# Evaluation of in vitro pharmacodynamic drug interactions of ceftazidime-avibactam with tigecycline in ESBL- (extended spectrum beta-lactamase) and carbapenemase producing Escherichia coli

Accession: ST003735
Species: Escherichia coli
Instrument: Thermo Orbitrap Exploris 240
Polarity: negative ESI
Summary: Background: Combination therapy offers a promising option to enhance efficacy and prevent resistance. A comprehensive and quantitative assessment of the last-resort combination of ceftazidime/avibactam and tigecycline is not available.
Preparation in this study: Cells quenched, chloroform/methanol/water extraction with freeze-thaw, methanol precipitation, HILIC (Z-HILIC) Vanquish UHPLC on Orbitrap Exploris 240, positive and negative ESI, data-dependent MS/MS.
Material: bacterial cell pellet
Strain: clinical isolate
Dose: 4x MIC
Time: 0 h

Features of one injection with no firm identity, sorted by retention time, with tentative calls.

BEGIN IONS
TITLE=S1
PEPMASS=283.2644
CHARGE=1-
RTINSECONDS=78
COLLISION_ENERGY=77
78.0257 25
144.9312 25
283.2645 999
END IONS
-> The ion is C18H35O2-. This scan alone may not settle the call.

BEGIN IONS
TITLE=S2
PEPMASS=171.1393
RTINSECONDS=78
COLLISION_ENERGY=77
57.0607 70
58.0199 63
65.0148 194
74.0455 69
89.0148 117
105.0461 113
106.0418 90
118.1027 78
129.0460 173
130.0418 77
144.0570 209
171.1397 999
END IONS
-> Likely formula C10H20O2 ([M-H]-, ion C10H19O2-). The spectrum may be mixed.

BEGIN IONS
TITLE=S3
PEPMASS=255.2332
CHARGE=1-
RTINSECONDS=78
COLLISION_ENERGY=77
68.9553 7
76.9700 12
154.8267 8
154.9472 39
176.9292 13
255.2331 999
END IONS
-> Best ion formula, uncertain: C16H31O2-. Possibly formed in the source.

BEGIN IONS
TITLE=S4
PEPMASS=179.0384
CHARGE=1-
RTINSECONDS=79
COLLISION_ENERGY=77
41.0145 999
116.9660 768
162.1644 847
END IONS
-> Best ion formula, uncertain: C6H11O4S-. This scan alone may not settle the call.

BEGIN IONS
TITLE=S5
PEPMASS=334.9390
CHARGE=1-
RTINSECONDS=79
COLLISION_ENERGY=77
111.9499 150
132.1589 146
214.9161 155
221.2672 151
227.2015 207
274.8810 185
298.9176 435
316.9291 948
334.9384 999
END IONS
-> Reads as inorganic or metal-containing ion. Estimated probability 0.80.

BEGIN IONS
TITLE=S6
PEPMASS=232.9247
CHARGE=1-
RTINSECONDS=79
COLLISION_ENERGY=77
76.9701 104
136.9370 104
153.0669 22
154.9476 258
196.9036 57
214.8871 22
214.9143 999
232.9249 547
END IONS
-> Reads as inorganic or metal-containing ion. Estimated probability 0.80.

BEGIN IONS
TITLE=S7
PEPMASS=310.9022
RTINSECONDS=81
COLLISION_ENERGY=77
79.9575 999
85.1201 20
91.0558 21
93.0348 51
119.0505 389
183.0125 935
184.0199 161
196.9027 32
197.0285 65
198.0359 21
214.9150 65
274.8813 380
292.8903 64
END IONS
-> Reads as inorganic or metal-containing ion. This scan alone may not settle the call. Estimated probability 0.78. The spectrum may be mixed.

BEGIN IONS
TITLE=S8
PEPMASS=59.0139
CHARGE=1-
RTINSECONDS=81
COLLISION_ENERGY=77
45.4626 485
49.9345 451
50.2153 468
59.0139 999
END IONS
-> The ion is C2H3O2-. This scan alone may not settle the call. Some main peaks are unassigned, so the spectrum may be mixed.

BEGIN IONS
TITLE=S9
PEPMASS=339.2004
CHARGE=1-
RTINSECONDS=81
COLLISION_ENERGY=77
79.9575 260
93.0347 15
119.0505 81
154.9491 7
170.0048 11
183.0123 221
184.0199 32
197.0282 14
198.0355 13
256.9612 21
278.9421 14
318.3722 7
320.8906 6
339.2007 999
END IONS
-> Reads as calcium adduct ion (CaC13H35N2O3S-). Estimated probability 0.50.

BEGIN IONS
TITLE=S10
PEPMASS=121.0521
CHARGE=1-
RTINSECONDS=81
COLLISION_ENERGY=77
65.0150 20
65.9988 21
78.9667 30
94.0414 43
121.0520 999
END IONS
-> Likely formula C5H6N4 ([M-H]-, ion C5H5N4-). Estimated probability 0.83.
Peak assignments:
  121.0520 C5H5N4- (precursor)
  94.0414 C4H4N3- (HCN lost)
  65.0150 C3HN2- (C2H4N2 lost)
Structure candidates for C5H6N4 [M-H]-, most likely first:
  3-amino-5-methyl-1H-pyrazole-4-carbonitrile, Cc1[nH]nc(N)c1C#N 8%
  2-(5-methyl-1H-1,2,4-triazol-3-yl)acetonitrile, Cc1nc(CC#N)n[nH]1 4%
  other 88%

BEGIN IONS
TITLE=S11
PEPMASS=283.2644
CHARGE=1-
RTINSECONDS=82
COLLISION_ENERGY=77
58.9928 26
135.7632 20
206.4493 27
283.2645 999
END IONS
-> Best ion formula, uncertain: C18H35O2-. This scan alone may not settle the call.

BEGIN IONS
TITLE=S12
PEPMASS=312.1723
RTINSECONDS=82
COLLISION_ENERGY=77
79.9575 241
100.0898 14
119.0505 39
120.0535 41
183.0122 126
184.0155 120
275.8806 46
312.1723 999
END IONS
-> Likely formula C17H28O3S ([M-H]-, ion C17H27O3S-). Likely class: Benzene and substituted derivatives. What was isolated is the M+1 isotope of that ion. Estimated probability 0.93.

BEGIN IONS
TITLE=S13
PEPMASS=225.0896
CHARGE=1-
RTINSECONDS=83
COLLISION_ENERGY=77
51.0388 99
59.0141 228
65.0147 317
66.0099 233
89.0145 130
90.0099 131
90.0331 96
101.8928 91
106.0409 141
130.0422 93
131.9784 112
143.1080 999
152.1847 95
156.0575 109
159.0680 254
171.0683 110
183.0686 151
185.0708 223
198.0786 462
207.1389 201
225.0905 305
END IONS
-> Best ion formula, uncertain: C11H9N6-. Estimated probability 0.51.
Peak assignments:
  225.0905 C11H9N6- (precursor)
  198.0786 C10H8N5- (HCN lost)
  185.0708 C9H7N5-•
  183.0686 C10H7N4- (CH2N2 lost)
  171.0683 C9H7N4- (C2H2N2 lost)
  159.0680 C8H7N4- (C3H2N2 lost)
  156.0575 C9H6N3- (C2H3N3 lost)
  130.0422 C7H4N3- (C4H5N3 lost)
  106.0409 C5H4N3-
  90.0099 C4N3-
  65.0147 C3HN2-

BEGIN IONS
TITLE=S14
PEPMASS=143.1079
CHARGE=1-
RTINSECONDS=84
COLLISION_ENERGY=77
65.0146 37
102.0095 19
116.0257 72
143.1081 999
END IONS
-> Likely formula C8H16O2 ([M-H]-, ion C8H15O2-).

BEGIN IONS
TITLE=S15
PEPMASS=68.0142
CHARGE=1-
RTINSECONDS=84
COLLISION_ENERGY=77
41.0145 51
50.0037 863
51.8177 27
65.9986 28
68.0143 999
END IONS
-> Likely formula C3H3NO ([M-H]-, ion C3H2NO-). Estimated probability 0.97.
Peak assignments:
  68.0143 C3H2NO- (precursor)
  50.0037 C3N- (H2O lost)
Structure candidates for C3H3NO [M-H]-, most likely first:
  Propiolamide, C#CC(N)=O 10%
  3-oxopropanenitrile, N#CCC=O 8%
  2-aminocycloprop-2-en-1-one, Nc1cc1=O 7%
  Acetyl cyanide, CC(=O)C#N 6%
  other 69%

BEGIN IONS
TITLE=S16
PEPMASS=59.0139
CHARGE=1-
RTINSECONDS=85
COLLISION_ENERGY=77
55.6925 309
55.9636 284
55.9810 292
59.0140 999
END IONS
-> The ion is C2H3O2-. This scan alone may not settle the call.

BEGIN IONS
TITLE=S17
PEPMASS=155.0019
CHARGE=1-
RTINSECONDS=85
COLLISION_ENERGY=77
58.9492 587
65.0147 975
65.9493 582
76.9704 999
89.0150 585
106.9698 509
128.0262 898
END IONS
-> Best ion formula, uncertain: C3H7O5S-. This scan alone may not settle the call.

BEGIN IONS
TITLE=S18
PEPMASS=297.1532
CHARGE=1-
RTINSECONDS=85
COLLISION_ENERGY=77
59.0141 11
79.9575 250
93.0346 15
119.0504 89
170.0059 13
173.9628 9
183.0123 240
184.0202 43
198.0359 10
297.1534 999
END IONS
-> [M-H]- of C16H26O3S; a weak lead is 4-decan-3-ylbenzenesulfonic acid, CCCCCCCC(CC)c1ccc(S(=O)(=O)O)cc1 or something close to it. Likely class: Benzene and substituted derivatives. Estimated probability 0.51.
Peak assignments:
  297.1534 C16H25O3S- (precursor)
  184.0202 C8H8O3S-•
  183.0123 C8H7O3S-
  119.0504 C8H7O-
  93.0346 C6H5O-
  59.0141 C2H3O2-
Structure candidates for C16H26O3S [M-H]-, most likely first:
  4-decan-3-ylbenzenesulfonic acid, CCCCCCCC(CC)c1ccc(S(=O)(=O)O)cc1 26%
  4-decan-5-ylbenzenesulfonic acid, CCCCCC(CCCC)c1ccc(S(=O)(=O)O)cc1 13%
  C10-LAS, CCCCCCC(CCC)c1ccc(S(=O)(=O)O)cc1 10%
  4-decan-2-ylbenzenesulfonic acid, CCCCCCCCC(C)c1ccc(S(=O)(=O)O)cc1 9%
  other 42%

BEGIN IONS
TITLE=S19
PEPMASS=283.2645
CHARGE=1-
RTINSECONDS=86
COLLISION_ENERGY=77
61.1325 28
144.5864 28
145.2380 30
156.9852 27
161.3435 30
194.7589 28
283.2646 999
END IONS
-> The ion is C18H35O2-. This scan alone may not settle the call.
